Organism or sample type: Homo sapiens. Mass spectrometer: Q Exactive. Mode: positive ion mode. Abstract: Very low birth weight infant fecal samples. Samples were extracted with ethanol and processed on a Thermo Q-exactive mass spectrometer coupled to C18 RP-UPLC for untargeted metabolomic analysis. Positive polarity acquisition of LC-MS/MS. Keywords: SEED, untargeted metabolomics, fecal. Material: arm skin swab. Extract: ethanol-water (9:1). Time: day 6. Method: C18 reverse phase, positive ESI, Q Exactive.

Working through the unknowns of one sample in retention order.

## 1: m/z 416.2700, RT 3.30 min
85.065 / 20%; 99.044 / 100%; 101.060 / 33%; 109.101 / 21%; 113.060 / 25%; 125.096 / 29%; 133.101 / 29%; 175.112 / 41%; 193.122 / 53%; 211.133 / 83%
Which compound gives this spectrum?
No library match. No formula scored well. Low-mass fragments fit 133.101 C10H13+, 109.101 C8H13+.

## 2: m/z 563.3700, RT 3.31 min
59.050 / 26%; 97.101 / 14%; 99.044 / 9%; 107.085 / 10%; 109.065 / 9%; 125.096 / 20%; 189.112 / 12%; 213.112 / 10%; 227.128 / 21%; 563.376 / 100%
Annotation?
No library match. Formula candidates: C31H51N2O7+ 0.27. Low-mass fragments fit 107.085 C8H11+, 97.101 C7H13+, 59.050 C3H7O+.

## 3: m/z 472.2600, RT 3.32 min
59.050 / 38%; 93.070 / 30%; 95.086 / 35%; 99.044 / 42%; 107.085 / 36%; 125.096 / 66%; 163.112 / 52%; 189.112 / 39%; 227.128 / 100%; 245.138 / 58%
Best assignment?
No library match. No formula scored well. Low-mass fragments fit 107.085 C8H11+, 95.086 C7H11+, 93.070 C7H9+, 59.050 C3H7O+.

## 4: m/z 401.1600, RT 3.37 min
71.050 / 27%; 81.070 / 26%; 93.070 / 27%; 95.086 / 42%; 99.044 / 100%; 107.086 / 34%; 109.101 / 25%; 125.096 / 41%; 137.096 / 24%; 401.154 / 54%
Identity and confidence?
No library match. Formula candidates: C22H25O7+ 0.63. If right, neutral C22H24O7, [M+H]+. If C22H25O7+: peaks explained: 137.096 C9H13O+, 125.096 C8H13O+, 109.101 C8H13+, 107.086 C8H11+, 99.044 C5H7O2+, 95.086 C7H11+, 93.070 C7H9+, 81.070 C6H9+, 71.050 C4H7O+.

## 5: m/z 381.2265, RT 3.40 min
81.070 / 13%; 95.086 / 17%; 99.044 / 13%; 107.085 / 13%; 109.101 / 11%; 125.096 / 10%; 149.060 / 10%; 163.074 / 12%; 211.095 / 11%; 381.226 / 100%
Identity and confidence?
Ion formula probably C21H33O6+. (p = 0.64).
Peaks: 81.070 = C6H9+ | 95.086 = C7H11+ | 99.044 = C5H7O2+ | 107.085 = C8H11+ | 109.101 = C8H13+ | 125.096 = C8H13O+ | 149.060 = C9H9O2+ | 381.226 = C21H33O6+ precursor

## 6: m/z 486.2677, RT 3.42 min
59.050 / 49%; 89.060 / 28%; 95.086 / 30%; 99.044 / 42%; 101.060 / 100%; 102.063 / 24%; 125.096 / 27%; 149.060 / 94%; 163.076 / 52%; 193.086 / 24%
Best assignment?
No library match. No formula scored well. Low-mass fragments fit 95.086 C7H11+, 89.060 C4H9O2+, 59.050 C3H7O+. Often a marker: 89.060 (polyethylene glycol unit); isomers are possible.

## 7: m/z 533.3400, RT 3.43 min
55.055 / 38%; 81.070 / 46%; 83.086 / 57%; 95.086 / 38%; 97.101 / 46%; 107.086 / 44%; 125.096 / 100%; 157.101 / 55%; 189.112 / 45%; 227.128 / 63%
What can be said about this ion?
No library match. Formula candidates: C31H50O5P+ 0.10. Low-mass fragments fit 157.101 C12H13+, 107.086 C8H11+, 97.101 C7H13+, 95.086 C7H11+, 83.086 C6H11+, 81.070 C6H9+, 55.055 C4H7+.

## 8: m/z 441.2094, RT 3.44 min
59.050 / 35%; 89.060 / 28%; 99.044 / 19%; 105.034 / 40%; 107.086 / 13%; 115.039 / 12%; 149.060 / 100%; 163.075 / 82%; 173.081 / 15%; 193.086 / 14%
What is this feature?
Ion formula probably C22H33O9+. (p = 0.64).
Peaks: 59.050 = C3H7O+ | 89.060 = C4H9O2+ | 99.044 = C5H7O2+ | 105.034 = C7H5O+ | 107.086 = C8H11+ | 115.039 = C5H7O3+ | 149.060 = C9H9O2+ | 163.075 = C10H11O2+ | 173.081 = C8H13O4+ | 193.086 = C11H13O3+
